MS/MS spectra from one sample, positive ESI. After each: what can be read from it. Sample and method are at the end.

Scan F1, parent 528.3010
{87.0453, 102} "C4H7O2+"
{89.0598, 195}
{128.0710, 172} "C6H10NO2+"
{133.0867, 345}
{144.0793, 138}
{161.1347, 143}
{166.0917, 119}
{171.1191, 74}
{177.1105, 121}
{210.1182, 151}
{221.1383, 89}
{255.2106, 254} "C19H27+"
{353.1751, 104}
{412.3247, 664} "C24H46NO2S+ loss of C3O5"
{430.3299, 80}
{508.2792, 122}
{509.2794, 85}
{510.2901, 826} "C27H44NO6S+ loss of H2O"
{511.2944, 239}
{525.2887, 1000}
{526.2908, 641}
{528.2980, 602}
C27H46NO7S+; most likely C27H45NO7S as [M+H]+. No structure assigned. Likely class: Steroids and steroid derivatives. (p = 0.74). tR 164 s.

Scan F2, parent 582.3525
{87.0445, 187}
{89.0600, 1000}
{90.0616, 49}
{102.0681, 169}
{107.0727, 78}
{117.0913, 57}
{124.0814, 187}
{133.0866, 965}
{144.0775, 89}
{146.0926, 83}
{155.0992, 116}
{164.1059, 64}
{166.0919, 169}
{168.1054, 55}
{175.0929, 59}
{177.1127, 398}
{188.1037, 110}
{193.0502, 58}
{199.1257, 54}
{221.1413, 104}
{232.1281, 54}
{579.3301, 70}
Small ions: 146.0926 C5H12N3O2+, 133.0866 C6H13O3+, 89.0600 C4H9O2+, 87.0445 C4H7O2+. No formula scored well. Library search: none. tR 165 s.

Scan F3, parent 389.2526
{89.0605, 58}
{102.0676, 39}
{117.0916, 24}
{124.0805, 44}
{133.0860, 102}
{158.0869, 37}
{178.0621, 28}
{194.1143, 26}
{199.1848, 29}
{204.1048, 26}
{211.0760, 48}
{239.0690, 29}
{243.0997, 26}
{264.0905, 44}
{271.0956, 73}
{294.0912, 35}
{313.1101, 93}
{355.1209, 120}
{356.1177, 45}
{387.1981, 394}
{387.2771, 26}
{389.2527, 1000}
Small ions: 117.0916 C6H13O2+, 89.0605 C4H9O2+. No formula scored well. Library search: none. tR 165 s.

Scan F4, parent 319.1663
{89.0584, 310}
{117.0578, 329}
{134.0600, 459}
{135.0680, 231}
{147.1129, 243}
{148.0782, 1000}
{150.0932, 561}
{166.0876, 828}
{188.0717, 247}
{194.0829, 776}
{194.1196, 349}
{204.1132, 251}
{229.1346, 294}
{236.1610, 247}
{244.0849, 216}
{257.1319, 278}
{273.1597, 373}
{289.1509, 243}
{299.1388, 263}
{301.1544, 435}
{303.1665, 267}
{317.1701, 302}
Tentative composition C17H23N2O4+. tR 165 s.

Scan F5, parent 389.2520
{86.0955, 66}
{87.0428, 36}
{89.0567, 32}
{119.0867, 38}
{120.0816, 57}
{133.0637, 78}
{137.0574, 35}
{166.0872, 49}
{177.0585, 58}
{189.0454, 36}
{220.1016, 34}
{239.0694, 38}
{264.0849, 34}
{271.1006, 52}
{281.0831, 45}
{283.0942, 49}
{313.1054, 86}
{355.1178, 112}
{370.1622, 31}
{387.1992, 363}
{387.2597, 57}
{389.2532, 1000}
Small ions: 120.0816 C8H10N+, 119.0867 C9H11+. No formula scored well. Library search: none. tR 166 s.

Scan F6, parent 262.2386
{88.0763, 50} "C4H10NO+ loss of C10H22O2"
{102.0904, 31}
{104.0523, 6}
{109.1026, 6}
{131.0839, 6}
{132.0965, 6}
{132.1148, 7}
{137.1328, 13} "C10H17+ loss of C4H15NO3"
{145.0552, 6}
{146.1227, 6}
{172.0754, 6}
{177.0999, 9}
{192.1060, 6}
{199.1041, 6}
{200.2013, 145} "C12H26NO+ loss of C2H6O2"
{201.2145, 7}
{203.1040, 9}
{209.1093, 6}
{213.1023, 7}
{217.1266, 6}
{228.1015, 6}
{262.2385, 1000} "C14H32NO3+ (precursor)"
C14H32NO3+; most likely C14H31NO3 as [M+H]+. No structure assigned. A better scan would help confirm this. (p = 0.75). tR 167 s.

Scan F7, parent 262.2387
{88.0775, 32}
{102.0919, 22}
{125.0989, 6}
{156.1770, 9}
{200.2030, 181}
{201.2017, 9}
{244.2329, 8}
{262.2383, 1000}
The ion is C14H32NO3+. A better scan would help confirm this. tR 168 s.

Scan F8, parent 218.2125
{86.0967, 19} "C5H12N+ loss of C7H16O2"
{87.0976, 33}
{88.0793, 25}
{99.0826, 23}
{106.0849, 65}
{119.0002, 16}
{132.1036, 11}
{133.1056, 21}
{135.1188, 19}
{156.1750, 333} "C10H22N+ loss of C2H6O2"
{157.1807, 15}
{175.0911, 47}
{176.0555, 14}
{187.8883, 18}
{216.1962, 21}
{218.2118, 1000} "C12H28NO2+ (precursor)"
C12H28NO2+; most likely C12H27NO2 as [M+H]+. No structure assigned. (p = 0.82). tR 169 s.
Structure candidates, most likely first: Dodecanoic acid, CCCCCCCCCCCC(=O)O as [M+NH4]+: 0.12 | 2-(10-aminodecoxy)ethanol, NCCCCCCCCCCOCCO as [M+H]+: 0.08 | 2-[2-(octan-2-ylamino)ethoxy]ethanol, CCCCCCC(C)NCCOCCO as [M+H]+: 0.04 | something else: 0.76

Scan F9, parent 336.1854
{95.0823, 80}
{102.0911, 215} "C5H12NO+"
{107.0837, 32}
{133.0663, 50}
{138.0927, 36} "C8H12NO+ loss of C10H15ClN2"
{144.0720, 74}
{156.0697, 44}
{158.1547, 171} "C9H20NO+ loss of C9H7ClN2"
{166.0904, 33}
{179.0387, 222} "C9H8ClN2+ loss of C9H19NO"
{181.0293, 67}
{191.0355, 103}
{193.0410, 41}
{198.1564, 44}
{217.0538, 53}
{247.0999, 741} "C14H16ClN2+ loss of C4H11NO"
{248.1039, 156}
{249.0965, 103}
{272.1192, 44}
{317.1469, 34}
{317.2237, 34}
{336.1836, 1000} "C18H27ClN3O+ (precursor)"
Tentatively Hydroxychloroquine, CCN(CCO)CCCC(C)Nc1ccnc2cc(Cl)ccc12 (C18H26ClN3O, [M+H]+). Likely class: Quinolines and derivatives. (p = 0.56). tR 169 s.
Structure candidates for C18H26ClN3O [M+H]+, most likely first: Hydroxychloroquine, CCN(CCO)CCCC(C)Nc1ccnc2cc(Cl)ccc12: 0.56 | CCN(CCO)CCCC(C)Nc1ccnc2ccc(Cl)cc12: 0.04 | something else: 0.40

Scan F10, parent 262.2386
{79.0915, 14}
{88.0764, 20} "C4H10NO+ loss of C10H22O2"
{102.0940, 36}
{107.0883, 17}
{121.0283, 16}
{131.0930, 18}
{143.0563, 15}
{145.0487, 13}
{156.0959, 12}
{156.1754, 15} "C10H22N+ loss of C4H10O3"
{159.0787, 15}
{169.1196, 14}
{175.9887, 22}
{176.0896, 12}
{179.0412, 12}
{200.2008, 214} "C12H26NO+ loss of C2H6O2"
{201.2108, 29}
{202.1050, 15}
{214.1277, 13}
{216.9316, 16}
{244.2227, 28}
{262.2388, 1000} "C14H32NO3+ (precursor)"
Tentative composition C14H32NO3+. (p = 0.57). tR 170 s.

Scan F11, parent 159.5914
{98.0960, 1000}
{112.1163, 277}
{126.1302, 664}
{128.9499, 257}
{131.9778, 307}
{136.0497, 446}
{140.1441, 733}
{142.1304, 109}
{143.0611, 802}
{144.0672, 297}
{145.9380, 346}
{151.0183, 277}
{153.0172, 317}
No formula scored well. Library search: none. tR 171 s.

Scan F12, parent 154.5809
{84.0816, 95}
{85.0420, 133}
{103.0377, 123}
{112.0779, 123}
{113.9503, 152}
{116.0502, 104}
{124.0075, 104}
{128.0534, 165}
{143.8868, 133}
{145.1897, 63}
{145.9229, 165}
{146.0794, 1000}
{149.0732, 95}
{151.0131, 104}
No formula scored well. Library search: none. tR 173 s.

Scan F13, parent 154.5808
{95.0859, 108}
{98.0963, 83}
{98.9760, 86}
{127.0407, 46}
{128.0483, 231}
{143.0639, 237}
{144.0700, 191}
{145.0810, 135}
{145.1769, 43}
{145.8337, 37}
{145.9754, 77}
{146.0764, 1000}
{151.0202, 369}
No formula scored well. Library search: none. tR 173 s.

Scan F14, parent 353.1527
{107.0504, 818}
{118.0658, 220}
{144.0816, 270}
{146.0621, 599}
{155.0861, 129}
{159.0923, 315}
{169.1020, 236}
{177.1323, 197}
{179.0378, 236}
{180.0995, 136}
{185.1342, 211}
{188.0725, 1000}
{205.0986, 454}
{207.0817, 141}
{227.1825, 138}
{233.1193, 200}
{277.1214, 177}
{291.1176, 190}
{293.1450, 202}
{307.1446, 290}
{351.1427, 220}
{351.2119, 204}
Small ions: 169.1020 C13H13+, 159.0923 C10H11N2+, 155.0861 C12H11+, 144.0816 C10H10N+, 118.0658 C8H8N+, 107.0504 C7H7O+. No formula scored well. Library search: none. tR 173 s.

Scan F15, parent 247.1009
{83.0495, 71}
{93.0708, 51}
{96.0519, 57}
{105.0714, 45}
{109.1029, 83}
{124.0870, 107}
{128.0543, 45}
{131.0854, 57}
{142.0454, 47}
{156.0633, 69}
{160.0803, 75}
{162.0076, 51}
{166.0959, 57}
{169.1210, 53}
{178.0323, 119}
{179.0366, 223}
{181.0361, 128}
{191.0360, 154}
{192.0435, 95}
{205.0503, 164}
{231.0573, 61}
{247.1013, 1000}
Tentative composition C14H16ClN2+. tR 177 s.

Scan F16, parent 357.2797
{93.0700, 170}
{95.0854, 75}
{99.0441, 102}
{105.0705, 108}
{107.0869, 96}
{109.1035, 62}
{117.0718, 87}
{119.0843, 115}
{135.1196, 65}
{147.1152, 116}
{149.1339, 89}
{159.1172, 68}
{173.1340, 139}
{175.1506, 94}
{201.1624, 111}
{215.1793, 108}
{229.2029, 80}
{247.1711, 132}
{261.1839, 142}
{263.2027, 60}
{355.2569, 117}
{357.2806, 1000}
The ion is C24H37O2+. tR 177 s.

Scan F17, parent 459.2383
{81.0354, 97}
{95.0497, 199} "C6H7O+"
{155.0831, 73}
{169.0648, 74} "C12H9O+"
{177.1159, 66}
{211.1134, 86} "C15H15O+"
{305.1754, 123} "C18H25O4+ loss of C8H10O3"
{321.1840, 81}
{337.1811, 110} "C22H25O3+ loss of C4H10O4"
{339.1967, 79} "C22H27O3+ loss of C4H8O4"
{353.2098, 210}
{355.1932, 115} "C22H27O4+ loss of C4H8O3"
{363.1991, 161}
{381.2060, 490} "C24H29O4+ loss of C2H6O3"
{382.2076, 100}
{397.2020, 84} "C24H29O5+ loss of C2H6O2"
{399.2174, 611} "C24H31O5+ loss of C2H4O2"
{400.2225, 189}
{405.2098, 68} "C26H29O4+ loss of 3 H2O"
{423.2164, 67} "C26H31O5+ loss of 2 H2O"
{457.2193, 97}
{459.2367, 1000} "C26H35O7+ (precursor)"
C26H35O7+; most likely C26H34O7 as [M+H]+. No structure assigned. (p = 0.80). tR 178 s.

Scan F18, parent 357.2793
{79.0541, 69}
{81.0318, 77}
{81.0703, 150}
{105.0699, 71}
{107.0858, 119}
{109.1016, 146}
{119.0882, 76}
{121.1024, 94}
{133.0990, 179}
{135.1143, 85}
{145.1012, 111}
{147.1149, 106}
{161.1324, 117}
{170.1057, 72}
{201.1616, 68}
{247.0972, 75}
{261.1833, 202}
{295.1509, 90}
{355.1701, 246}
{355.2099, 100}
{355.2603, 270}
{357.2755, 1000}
Small ions: 161.1324 C12H17+, 145.1012 C11H13+, 121.1024 C9H13+, 109.1016 C8H13+, 107.0858 C8H11+, 105.0699 C8H9+, 81.0703 C6H9+, 79.0541 C6H7+. No formula scored well. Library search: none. tR 178 s.

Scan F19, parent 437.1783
{89.0604, 62} "C4H9O2+"
{105.0693, 64} "C8H9+"
{114.0564, 57}
{119.0869, 74} "C9H11+"
{124.0413, 50}
{131.0864, 114} "C10H11+"
{133.1008, 104} "C10H13+"
{136.0765, 69}
{142.0777, 114} "C11H10+•"
{145.0998, 72}
{166.0876, 52}
{175.1129, 99} "C12H15O+"
{177.1610, 52}
{235.1328, 288} "C14H19O3+"
{295.1537, 60}
{336.1963, 68}
{377.1582, 821} "C18H26NaO7+ loss of C2H4O2"
{378.1613, 124}
{379.1655, 60}
{435.1950, 50}
{435.2736, 50}
{437.1768, 1000} "C20H30NaO9+ (precursor)"
Tentative composition C20H30NaO9+. (p = 0.80). tR 179 s.

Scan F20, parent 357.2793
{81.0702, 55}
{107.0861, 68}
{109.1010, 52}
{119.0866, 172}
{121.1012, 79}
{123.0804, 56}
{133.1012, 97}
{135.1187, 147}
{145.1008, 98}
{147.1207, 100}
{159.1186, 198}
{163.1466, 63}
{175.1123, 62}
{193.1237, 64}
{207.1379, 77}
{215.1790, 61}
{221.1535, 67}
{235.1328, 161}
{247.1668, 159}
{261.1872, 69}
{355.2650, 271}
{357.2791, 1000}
The ion is C24H37O2+. tR 181 s.

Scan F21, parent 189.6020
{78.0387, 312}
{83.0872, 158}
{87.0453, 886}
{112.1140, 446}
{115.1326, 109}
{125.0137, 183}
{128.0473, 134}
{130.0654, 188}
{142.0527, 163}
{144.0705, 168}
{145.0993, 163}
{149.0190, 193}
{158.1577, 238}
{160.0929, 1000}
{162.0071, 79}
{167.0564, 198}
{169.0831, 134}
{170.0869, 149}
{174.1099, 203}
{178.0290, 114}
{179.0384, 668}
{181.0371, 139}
No formula scored well. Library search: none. tR 187 s.

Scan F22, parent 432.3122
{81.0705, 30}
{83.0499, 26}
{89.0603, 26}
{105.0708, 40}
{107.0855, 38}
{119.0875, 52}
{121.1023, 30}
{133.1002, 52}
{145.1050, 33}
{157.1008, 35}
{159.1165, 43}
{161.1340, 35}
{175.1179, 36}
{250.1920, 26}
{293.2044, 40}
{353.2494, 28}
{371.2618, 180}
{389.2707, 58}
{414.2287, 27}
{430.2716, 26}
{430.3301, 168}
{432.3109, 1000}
Tentative composition C26H42NO4+. tR 188 s.

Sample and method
Organism: Homo sapiens
Instrument: maXis
Extract: 90% ethanol
Material: feces (swab extract)
Study: AMG 500 09202016
